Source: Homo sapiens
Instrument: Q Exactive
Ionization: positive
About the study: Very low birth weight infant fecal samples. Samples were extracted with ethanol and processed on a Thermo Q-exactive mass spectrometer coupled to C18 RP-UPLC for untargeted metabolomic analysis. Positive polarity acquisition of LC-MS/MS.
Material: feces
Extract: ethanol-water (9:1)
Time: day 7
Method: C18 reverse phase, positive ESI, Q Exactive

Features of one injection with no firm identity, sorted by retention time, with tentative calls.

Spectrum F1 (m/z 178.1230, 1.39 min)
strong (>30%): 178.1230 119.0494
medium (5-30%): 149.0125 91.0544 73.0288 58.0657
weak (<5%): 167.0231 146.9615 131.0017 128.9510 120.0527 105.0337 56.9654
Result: Ion C11H16NO+, likely [M]+ of C11H16NO; structure open.
Peak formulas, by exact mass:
  178.1230 = C11H16NO+ precursor
  119.0494 = C8H7O+ (loss of C3H9N)
  105.0337 = C7H5O+ (loss of C4H11N)
  91.0544 = C7H7+ (loss of C4H9NO)
  58.0657 = C3H8N+ (loss of C8H8O)
Possible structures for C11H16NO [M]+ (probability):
  trimethyl(phenacyl)azanium, C[N+](C)(C)CC(=O)c1ccccc1 (0.51)
  other (0.49)

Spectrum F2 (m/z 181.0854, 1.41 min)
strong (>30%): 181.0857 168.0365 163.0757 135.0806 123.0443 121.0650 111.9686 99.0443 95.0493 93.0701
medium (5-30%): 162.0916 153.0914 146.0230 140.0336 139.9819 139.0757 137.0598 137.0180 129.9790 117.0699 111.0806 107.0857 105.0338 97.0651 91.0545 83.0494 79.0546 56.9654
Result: Ion formula C10H13O3+; adduct and structure open. A better scan would help confirm this.
Peak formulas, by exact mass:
  181.0857 = C10H13O3+ precursor
  163.0757 = C10H11O2+ (loss of H2O)
  153.0914 = C9H13O2+ (loss of CO)
  139.0757 = C8H11O2+ (loss of C2H2O)
  137.0598 = C8H9O2+ (loss of C2H4O)
  135.0806 = C9H11O+ (loss of CH2O2)
  123.0443 = C7H7O2+ (loss of C3H6O)
  121.0650 = C8H9O+ (loss of C2H4O2)
  117.0699 = C9H9+ (loss of CH2O2 + H2O)
  111.0806 = C7H11O+ (loss of C3H2O2)
  107.0857 = C8H11+ (loss of C2H2O3)
  105.0338 = C7H5O+ (loss of C3H8O2)
  99.0443 = C5H7O2+ (loss of C5H6O)
  97.0651 = C6H9O+ (loss of C4H4O2)
  95.0493 = C6H7O+ (loss of C4H6O2)
  93.0701 = C7H9+ (loss of C3H4O3)
  91.0545 = C7H7+ (loss of C3H6O3)
  83.0494 = C5H7O+ (loss of C5H6O2)
  79.0546 = C6H7+ (loss of C4H6O3)

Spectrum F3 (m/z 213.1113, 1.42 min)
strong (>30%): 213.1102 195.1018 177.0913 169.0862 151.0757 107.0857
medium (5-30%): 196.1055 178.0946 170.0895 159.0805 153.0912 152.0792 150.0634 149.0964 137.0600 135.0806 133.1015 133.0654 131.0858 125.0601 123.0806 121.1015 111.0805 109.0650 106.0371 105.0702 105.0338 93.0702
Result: Losses from the precursor: H2O to 195.1018, 2 H2O to 177.0913, C2H4O2 to 153.0912, CH2O2 + H2O to 149.0964. Formula candidates: C11H17O4+ (86% of fragment height). Assuming C11H17O4+: peaks explained: 195.1018 C11H15O3+, 177.0913 C11H13O2+, 169.0862 C9H13O3+, 159.0805 C11H11O+, 153.0912 C9H13O2+, 151.0757 C9H11O2+, 149.0964 C10H13O+, 137.0600 C8H9O2+, 135.0806 C9H11O+, 133.1015 C10H13+, 133.0654 C9H9O+, 131.0858 C10H11+, 125.0601 C7H9O2+, 123.0806 C8H11O+, 121.1015 C9H13+, 111.0805 C7H11O+, 109.0650 C7H9O+, 107.0857 C8H11+, 105.0702 C8H9+, 105.0338 C7H5O+, 93.0702 C7H9+.

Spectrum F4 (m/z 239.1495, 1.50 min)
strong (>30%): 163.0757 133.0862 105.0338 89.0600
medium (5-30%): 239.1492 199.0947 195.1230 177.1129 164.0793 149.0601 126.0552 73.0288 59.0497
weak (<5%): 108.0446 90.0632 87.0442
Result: Likely pentaethylene glycol, OCCOCCOCCOCCOCCO or a close isomer (C10H22O6, [M+H]+). Likely class: Organooxygen compounds.
Peak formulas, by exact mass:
  239.1492 = C10H23O6+ precursor
  195.1230 = C8H19O5+ (loss of C2H4O)
  177.1129 = C8H17O4+ (loss of C2H6O2)
  133.0862 = C6H13O3+ (loss of C4H10O3)
  105.0338 = C7H5O+ (loss of C3H18O5)
  89.0600 = C4H9O2+ (loss of C6H14O4)
  87.0442 = C4H7O2+ (loss of C6H16O4)
  73.0288 = C3H5O2+ (loss of C7H18O4)
  59.0497 = C3H7O+ (loss of C7H16O5)
Possible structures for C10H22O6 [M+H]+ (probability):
  pentaethylene glycol, OCCOCCOCCOCCOCCO (0.45)
  other (0.55)

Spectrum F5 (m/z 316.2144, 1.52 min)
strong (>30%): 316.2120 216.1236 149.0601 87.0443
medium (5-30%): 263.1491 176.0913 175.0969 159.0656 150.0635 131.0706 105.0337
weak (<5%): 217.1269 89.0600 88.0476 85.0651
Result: Ion C16H30NO5+, likely [M+H]+ of C16H29NO5; structure open. A better scan would help confirm this.
Peak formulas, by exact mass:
  316.2120 = C16H30NO5+ precursor
  216.1236 = C10H18NO4+ (loss of C6H12O)
  176.0913 = C7H14NO4+ (loss of C9H16O)
  175.0969 = C8H15O4+ (loss of C8H15NO)
  159.0656 = C7H11O4+ (loss of C9H19NO)
  149.0601 = C9H9O2+ (loss of C7H21NO3)
  131.0706 = C6H11O3+ (loss of C10H19NO2)
  105.0337 = C7H5O+
  89.0600 = C4H9O2+
  87.0443 = C4H7O2+
  85.0651 = C5H9O+
Possible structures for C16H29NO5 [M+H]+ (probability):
  COC(=O)CCC(=O)OCCN1C(C)(C)CC(O)CC1(C)C (0.35)
  C=C(CC(=O)OC)OOCCN1C(C)(C)CC(O)CC1(C)C (0.04)
  other (0.61)

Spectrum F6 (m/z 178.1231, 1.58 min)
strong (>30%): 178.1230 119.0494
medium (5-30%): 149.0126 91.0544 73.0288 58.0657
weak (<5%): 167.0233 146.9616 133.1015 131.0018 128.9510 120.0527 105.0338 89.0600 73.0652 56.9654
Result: Ion C11H16NO+, likely [M]+ of C11H16NO; structure open.
Peak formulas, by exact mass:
  178.1230 = C11H16NO+ precursor
  133.1015 = C10H13+ (loss of CH3NO)
  119.0494 = C8H7O+ (loss of C3H9N)
  105.0338 = C7H5O+ (loss of C4H11N)
  91.0544 = C7H7+ (loss of C4H9NO)
  73.0652 = C4H9O+ (loss of C7H7N)
  58.0657 = C3H8N+ (loss of C8H8O)
Possible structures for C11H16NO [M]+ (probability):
  trimethyl(phenacyl)azanium, C[N+](C)(C)CC(=O)c1ccccc1 (0.51)
  other (0.49)

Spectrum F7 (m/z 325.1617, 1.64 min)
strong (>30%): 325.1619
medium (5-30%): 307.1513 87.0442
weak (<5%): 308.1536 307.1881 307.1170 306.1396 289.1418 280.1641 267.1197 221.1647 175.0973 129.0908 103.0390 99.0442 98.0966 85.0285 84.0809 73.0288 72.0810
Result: Ion C15H26NaO6+, likely [M+Na]+ of C15H26O6; structure open. A better scan would help confirm this.
Peak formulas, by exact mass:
  325.1619 = C15H26NaO6+ precursor
  307.1513 = C15H24NaO5+ (loss of H2O)
  267.1197 = C12H20NaO5+ (loss of C3H6O)
  175.0973 = C8H15O4+ (loss of C7H11NaO2)
  129.0908 = C7H13O2+ (loss of C8H13NaO4)
  103.0390 = C4H7O3+
  99.0442 = C5H7O2+
  87.0442 = C4H7O2+
  85.0285 = C4H5O2+
  73.0288 = C3H5O2+

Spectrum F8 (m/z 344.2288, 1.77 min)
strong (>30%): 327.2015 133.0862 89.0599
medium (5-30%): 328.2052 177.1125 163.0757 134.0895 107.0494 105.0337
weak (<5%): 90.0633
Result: [M+NH4]+ of C14H30O8; best candidate, uncertain: heptaethylene glycol, OCCOCCOCCOCCOCCOCCOCCO.
Peak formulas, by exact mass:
  327.2015 = C14H31O8+ (loss of NH3)
  177.1125 = C8H17O4+ (loss of C6H17NO4)
  163.0757 = C10H11O2+ (loss of C4H23NO6)
  133.0862 = C6H13O3+
  107.0494 = C7H7O+
  105.0337 = C7H5O+
  89.0599 = C4H9O2+
Possible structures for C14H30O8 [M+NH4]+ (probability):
  heptaethylene glycol, OCCOCCOCCOCCOCCOCCOCCO (0.65)
  other (0.35)

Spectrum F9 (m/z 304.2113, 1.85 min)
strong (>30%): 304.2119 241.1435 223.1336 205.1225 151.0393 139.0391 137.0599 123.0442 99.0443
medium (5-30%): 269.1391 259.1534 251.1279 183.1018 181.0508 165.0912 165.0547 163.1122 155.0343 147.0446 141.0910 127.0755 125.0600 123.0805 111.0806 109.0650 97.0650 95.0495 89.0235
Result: Losses from the precursor: C2H7N to 259.1534. Low-mass fragments fit 89.0235 C3H5O3+.

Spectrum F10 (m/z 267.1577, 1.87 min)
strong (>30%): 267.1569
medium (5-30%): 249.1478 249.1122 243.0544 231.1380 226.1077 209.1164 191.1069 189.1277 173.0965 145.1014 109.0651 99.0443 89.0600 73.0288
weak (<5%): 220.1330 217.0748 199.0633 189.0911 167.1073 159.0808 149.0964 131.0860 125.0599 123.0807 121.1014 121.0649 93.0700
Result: Losses from the precursor: H2O to 249.1478, 2 H2O to 231.1380. Low-mass fragments fit 145.1014 C11H13+, 131.0860 C10H11+, 121.1014 C9H13+, 93.0700 C7H9+, 89.0600 C4H9O2+, 73.0288 C3H5O2+. Possible markers: 89.0600 (polyethylene glycol unit).

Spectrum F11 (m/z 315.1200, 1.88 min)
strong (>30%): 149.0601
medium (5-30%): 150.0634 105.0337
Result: Ion formula probably C16H20NaO5+. Another ion of the same compound would help confirm this.
Peak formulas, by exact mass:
  149.0601 = C9H9O2+ (loss of C7H11NaO3)
  105.0337 = C7H5O+

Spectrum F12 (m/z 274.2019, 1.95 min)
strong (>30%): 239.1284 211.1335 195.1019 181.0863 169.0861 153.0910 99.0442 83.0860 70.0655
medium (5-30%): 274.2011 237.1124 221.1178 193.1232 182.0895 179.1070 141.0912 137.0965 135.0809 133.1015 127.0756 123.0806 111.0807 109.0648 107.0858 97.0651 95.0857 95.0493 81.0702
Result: Ion formula probably C14H28NO4+.
Peak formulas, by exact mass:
  274.2011 = C14H28NO4+ precursor
  211.1335 = C12H19O3+ (loss of C2H9NO)
  193.1232 = C12H17O2+ (loss of C2H11NO2)
  179.1070 = C11H15O2+ (loss of C3H13NO2)
  141.0912 = C8H13O2+ (loss of C6H15NO2)
  137.0965 = C9H13O+ (loss of C5H15NO3)
  135.0809 = C9H11O+ (loss of C5H17NO3)
  133.1015 = C10H13+ (loss of C4H15NO4)
  127.0756 = C7H11O2+ (loss of C7H17NO2)
  123.0806 = C8H11O+ (loss of C6H17NO3)
  111.0807 = C7H11O+ (loss of C7H17NO3)
  109.0648 = C7H9O+ (loss of C7H19NO3)
  107.0858 = C8H11+ (loss of C6H17NO4)
  99.0442 = C5H7O2+ (loss of C9H21NO2)
  97.0651 = C6H9O+ (loss of C8H19NO3)
  95.0857 = C7H11+ (loss of C7H17NO4)
  95.0493 = C6H7O+ (loss of C8H21NO3)
  83.0860 = C6H11+ (loss of C8H17NO4)
  81.0702 = C6H9+ (loss of C8H19NO4)

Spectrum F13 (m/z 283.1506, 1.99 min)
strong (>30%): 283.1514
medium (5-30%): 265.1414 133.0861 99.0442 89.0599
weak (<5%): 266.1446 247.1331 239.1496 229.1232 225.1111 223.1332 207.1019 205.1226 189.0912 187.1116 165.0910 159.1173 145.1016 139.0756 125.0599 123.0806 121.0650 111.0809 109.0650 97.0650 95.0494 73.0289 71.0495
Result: Ion formula probably C13H24NaO5+. A better scan would help confirm this.
Peak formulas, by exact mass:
  283.1514 = C13H24NaO5+ precursor
  265.1414 = C13H22NaO4+ (loss of H2O)
  223.1332 = C13H19O3+ (loss of H5NaO2)
  205.1226 = C13H17O2+ (loss of H7NaO3)
  187.1116 = C13H15O+ (loss of H9NaO4)
  165.0910 = C10H13O2+ (loss of C3H11NaO3)
  159.1173 = C12H15+ (loss of CH9NaO5)
  145.1016 = C11H13+ (loss of C2H11NaO5)
  139.0756 = C8H11O2+ (loss of C5H13NaO3)
  133.0861 = C6H13O3+ (loss of C7H11NaO2)
  125.0599 = C7H9O2+ (loss of C6H15NaO3)
  123.0806 = C8H11O+ (loss of C5H13NaO4)
  121.0650 = C8H9O+ (loss of C5H15NaO4)
  111.0809 = C7H11O+ (loss of C6H13NaO4)
  109.0650 = C7H9O+ (loss of C6H15NaO4)
  99.0442 = C5H7O2+ (loss of C8H17NaO3)
  97.0650 = C6H9O+ (loss of C7H15NaO4)
  95.0494 = C6H7O+ (loss of C7H17NaO4)
  89.0599 = C4H9O2+ (loss of C9H15NaO3)
  73.0289 = C3H5O2+
  71.0495 = C4H7O+

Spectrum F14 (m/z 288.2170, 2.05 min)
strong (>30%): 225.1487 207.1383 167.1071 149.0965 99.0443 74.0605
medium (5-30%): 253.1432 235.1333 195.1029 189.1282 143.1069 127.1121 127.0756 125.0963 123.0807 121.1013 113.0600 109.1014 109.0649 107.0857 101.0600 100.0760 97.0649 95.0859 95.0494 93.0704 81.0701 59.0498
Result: Ion formula probably C15H30NO4+. A better scan would help confirm this.
Peak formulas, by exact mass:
  225.1487 = C13H21O3+ (loss of C2H9NO)
  207.1383 = C13H19O2+ (loss of C2H11NO2)
  189.1282 = C13H17O+ (loss of C2H13NO3)
  149.0965 = C10H13O+ (loss of C5H17NO3)
  143.1069 = C8H15O2+ (loss of C7H15NO2)
  127.1121 = C8H15O+ (loss of C7H15NO3)
  127.0756 = C7H11O2+ (loss of C8H19NO2)
  125.0963 = C8H13O+ (loss of C7H17NO3)
  123.0807 = C8H11O+ (loss of C7H19NO3)
  121.1013 = C9H13+ (loss of C6H17NO4)
  113.0600 = C6H9O2+ (loss of C9H21NO2)
  109.1014 = C8H13+ (loss of C7H17NO4)
  109.0649 = C7H9O+ (loss of C8H21NO3)
  107.0857 = C8H11+ (loss of C7H19NO4)
  101.0600 = C5H9O2+ (loss of C10H21NO2)
  99.0443 = C5H7O2+ (loss of C10H23NO2)
  97.0649 = C6H9O+ (loss of C9H21NO3)
  95.0859 = C7H11+ (loss of C8H19NO4)
  95.0494 = C6H7O+ (loss of C9H23NO3)
  93.0704 = C7H9+ (loss of C8H21NO4)
  81.0701 = C6H9+
  59.0498 = C3H7O+

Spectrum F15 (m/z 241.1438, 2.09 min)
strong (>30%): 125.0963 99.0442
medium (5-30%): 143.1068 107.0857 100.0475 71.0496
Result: Ion C13H21O4+, likely [M+H]+ of C13H20O4; structure open.
Peak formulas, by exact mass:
  143.1068 = C8H15O2+ (loss of C5H6O2)
  125.0963 = C8H13O+ (loss of C5H8O3)
  107.0857 = C8H11+ (loss of C5H10O4)
  99.0442 = C5H7O2+ (loss of C8H14O2)
  71.0496 = C4H7O+ (loss of C9H14O3)
Possible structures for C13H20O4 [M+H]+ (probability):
  6,6-dimethylundecane-2,5,7,10-tetrone, CC(=O)CCC(=O)C(C)(C)C(=O)CCC(C)=O (in silico) (0.13)
  tridecane-2,5,9,12-tetrone, CC(=O)CCC(=O)CCCC(=O)CCC(C)=O (0.08)
  CC12CCC3(OO1)C(C)(C)CCC(=O)C3(C)O2 (0.03)
  other (0.76)

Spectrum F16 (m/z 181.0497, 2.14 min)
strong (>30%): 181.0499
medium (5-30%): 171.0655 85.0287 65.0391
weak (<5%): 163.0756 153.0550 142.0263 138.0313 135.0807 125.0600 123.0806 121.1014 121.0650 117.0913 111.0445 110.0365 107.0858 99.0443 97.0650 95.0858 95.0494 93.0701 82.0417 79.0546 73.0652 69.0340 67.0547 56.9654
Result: [M+H-H2O]+ of C9H10O5; best candidate, uncertain: Syringic acid, COc1cc(C(=O)O)cc(OC)c1O.
Peak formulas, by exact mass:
  181.0499 = C9H9O4+ precursor
  153.0550 = C8H9O3+ (loss of CO)
  142.0263 = C6H6O4+•
  138.0313 = C7H6O3+•
  125.0600 = C7H9O2+ (loss of C2O2)
  111.0445 = C6H7O2+ (loss of C3H2O2)
  110.0365 = C6H6O2+•
  99.0443 = C5H7O2+ (loss of C4H2O2)
  97.0650 = C6H9O+ (loss of C3O3)
  95.0494 = C6H7O+ (loss of C3H2O3)
  93.0701 = C7H9+ (loss of C2O4)
  85.0287 = C4H5O2+ (loss of C5H4O2)
  79.0546 = C6H7+ (loss of C3H2O4)
  69.0340 = C4H5O+ (loss of C5H4O3)
  67.0547 = C5H7+ (loss of C4H2O4)
  65.0391 = C5H5+ (loss of C4H4O4)
Possible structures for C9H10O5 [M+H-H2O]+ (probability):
  Syringic acid, COc1cc(C(=O)O)cc(OC)c1O (0.56)
  3-Hydroxy-4,5-dimethoxybenzoic acid, COc1cc(C(=O)O)cc(O)c1OC (0.05)
  other (0.39)

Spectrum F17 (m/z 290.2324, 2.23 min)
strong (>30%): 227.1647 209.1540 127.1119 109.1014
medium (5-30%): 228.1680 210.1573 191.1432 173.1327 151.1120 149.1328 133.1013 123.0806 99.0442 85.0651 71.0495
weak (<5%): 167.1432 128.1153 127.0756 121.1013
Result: Ion C15H32NO4+, likely [M+NH4]+ of C15H28O4; structure open.
Peak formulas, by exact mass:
  227.1647 = C13H23O3+ (loss of C2H9NO)
  209.1540 = C13H21O2+ (loss of C2H11NO2)
  191.1432 = C13H19O+ (loss of C2H13NO3)
  173.1327 = C13H17+ (loss of C2H15NO4)
  151.1120 = C10H15O+ (loss of C5H17NO3)
  149.1328 = C11H17+ (loss of C4H15NO4)
  133.1013 = C10H13+ (loss of C5H19NO4)
  127.1119 = C8H15O+ (loss of C7H17NO3)
  127.0756 = C7H11O2+ (loss of C8H21NO2)
  123.0806 = C8H11O+ (loss of C7H21NO3)
  121.1013 = C9H13+ (loss of C6H19NO4)
  109.1014 = C8H13+ (loss of C7H19NO4)
  99.0442 = C5H7O2+ (loss of C10H25NO2)
  85.0651 = C5H9O+
  71.0495 = C4H7O+

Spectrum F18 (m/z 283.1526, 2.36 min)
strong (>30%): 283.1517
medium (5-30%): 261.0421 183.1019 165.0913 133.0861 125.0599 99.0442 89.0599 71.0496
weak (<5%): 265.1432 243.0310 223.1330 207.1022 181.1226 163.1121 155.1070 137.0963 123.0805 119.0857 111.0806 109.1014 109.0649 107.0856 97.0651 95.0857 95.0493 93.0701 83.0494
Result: Losses from the precursor: H2O to 265.1432. Low-mass fragments fit 119.0857 C9H11+, 109.1014 C8H13+, 107.0856 C8H11+, 95.0857 C7H11+, 93.0701 C7H9+, 89.0599 C4H9O2+, 71.0496 C4H7O+. Possible markers: 89.0599 (polyethylene glycol unit).

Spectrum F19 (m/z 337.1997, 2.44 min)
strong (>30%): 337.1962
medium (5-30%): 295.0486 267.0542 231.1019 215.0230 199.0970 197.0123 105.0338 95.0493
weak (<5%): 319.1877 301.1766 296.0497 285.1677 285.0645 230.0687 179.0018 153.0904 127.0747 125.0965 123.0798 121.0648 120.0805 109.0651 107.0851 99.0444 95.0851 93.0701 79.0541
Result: Low-mass fragments fit 120.0805 C8H10N+, 107.0851 C8H11+, 95.0851 C7H11+, 93.0701 C7H9+, 79.0541 C6H7+.
